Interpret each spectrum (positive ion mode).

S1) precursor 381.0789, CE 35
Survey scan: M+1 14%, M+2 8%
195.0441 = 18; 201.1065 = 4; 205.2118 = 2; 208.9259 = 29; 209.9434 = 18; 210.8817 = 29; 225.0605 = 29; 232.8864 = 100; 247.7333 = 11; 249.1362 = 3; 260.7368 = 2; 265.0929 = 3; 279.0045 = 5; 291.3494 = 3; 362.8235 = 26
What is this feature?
Likely inorganic or metal-containing ion. RT 700 s.

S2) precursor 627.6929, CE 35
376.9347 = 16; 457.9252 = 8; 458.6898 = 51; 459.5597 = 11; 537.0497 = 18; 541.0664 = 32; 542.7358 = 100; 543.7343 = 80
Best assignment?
Likely inorganic or metal-containing ion. RT 678 s.

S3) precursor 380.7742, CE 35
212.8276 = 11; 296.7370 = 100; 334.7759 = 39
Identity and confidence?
Likely inorganic or metal-containing ion. RT 680 s.

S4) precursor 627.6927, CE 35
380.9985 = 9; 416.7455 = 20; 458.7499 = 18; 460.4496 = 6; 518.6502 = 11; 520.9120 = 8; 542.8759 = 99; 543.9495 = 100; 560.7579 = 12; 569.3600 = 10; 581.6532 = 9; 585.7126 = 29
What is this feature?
Likely inorganic or metal-containing ion. RT 680 s.

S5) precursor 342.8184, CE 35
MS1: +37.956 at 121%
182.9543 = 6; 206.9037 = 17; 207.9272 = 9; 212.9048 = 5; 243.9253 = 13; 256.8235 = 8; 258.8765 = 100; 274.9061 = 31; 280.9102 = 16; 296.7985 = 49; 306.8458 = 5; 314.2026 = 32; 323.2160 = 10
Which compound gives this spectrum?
Likely inorganic or metal-containing ion. RT 683 s.

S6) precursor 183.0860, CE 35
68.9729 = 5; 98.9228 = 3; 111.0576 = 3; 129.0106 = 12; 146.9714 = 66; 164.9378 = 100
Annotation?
The ion is C6H15O6+. A better scan would help confirm this. Some main peaks are unassigned, so the spectrum may be mixed. The spectrum may be mixed. RT 730 s.

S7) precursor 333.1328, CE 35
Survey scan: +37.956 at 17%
108.9768 = 2; 153.1697 = 2; 185.0602 = 100 C12H9O2+ loss of C6H12O4; 186.0742 = 2; 257.1705 = 2; 268.9451 = 3; 270.9409 = 2; 289.1464 = 4; 315.1241 = 79 C18H19O5+ loss of H2O
Best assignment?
Best ion formula, uncertain: C18H21O6+. RT 714 s.

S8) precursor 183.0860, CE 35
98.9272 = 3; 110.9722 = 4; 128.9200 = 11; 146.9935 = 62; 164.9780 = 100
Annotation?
The ion is C6H15O6+. A better scan would help confirm this. Some main peaks are unassigned, so the spectrum may be mixed. The spectrum may be mixed. RT 728 s.

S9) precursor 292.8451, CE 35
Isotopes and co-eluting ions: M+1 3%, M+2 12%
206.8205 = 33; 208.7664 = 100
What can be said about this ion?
Likely inorganic or metal-containing ion. RT 678 s.

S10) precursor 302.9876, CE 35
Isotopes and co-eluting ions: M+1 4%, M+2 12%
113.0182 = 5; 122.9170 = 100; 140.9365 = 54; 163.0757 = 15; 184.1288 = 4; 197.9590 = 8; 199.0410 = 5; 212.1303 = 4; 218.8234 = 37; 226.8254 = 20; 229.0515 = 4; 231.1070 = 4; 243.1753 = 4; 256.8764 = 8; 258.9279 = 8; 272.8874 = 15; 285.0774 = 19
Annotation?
Likely inorganic or metal-containing ion. RT 695 s.

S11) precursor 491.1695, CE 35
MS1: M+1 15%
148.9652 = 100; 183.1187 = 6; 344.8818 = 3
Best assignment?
Formula: undetermined. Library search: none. RT 721 s.

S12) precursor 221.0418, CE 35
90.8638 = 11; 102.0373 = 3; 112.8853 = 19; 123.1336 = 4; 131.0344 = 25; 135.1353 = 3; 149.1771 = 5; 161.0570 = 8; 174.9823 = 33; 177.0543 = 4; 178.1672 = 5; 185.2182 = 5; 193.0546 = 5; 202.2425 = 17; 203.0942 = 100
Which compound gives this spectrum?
Best ion formula, uncertain: C6H14KO6+. This ion alone may not settle the call. Some main peaks are unassigned, so the spectrum may be mixed. RT 730 s.

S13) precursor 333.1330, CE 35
185.0441 = 100 C8H9O5+ loss of C10H12O; 315.0917 = 68
What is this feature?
Best ion formula, uncertain: C18H21O6+. A better scan would help confirm this. RT 712 s.

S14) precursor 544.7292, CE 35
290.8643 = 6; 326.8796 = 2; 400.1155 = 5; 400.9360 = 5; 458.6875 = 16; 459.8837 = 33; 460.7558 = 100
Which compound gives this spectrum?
Likely inorganic or metal-containing ion. RT 695 s.

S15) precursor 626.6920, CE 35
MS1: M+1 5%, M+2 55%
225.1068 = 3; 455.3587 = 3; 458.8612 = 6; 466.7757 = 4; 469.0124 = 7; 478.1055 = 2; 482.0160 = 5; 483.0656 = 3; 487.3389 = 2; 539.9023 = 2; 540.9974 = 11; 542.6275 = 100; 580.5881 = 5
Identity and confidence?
Likely inorganic or metal-containing ion. A better scan would help confirm this. RT 694 s.

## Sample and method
Listed for the study as a whole: Petroselinum crispum, blank sample
Instrument: LTQ-FT (Thermo Fisher Scientific)
Run details: tissue: shoot; treatment: greenhouse grown, 15N labeled; cultivar: Paramount; organism: Petroselinum crispum
Dataset: LC-MS analysis of parsley
Repository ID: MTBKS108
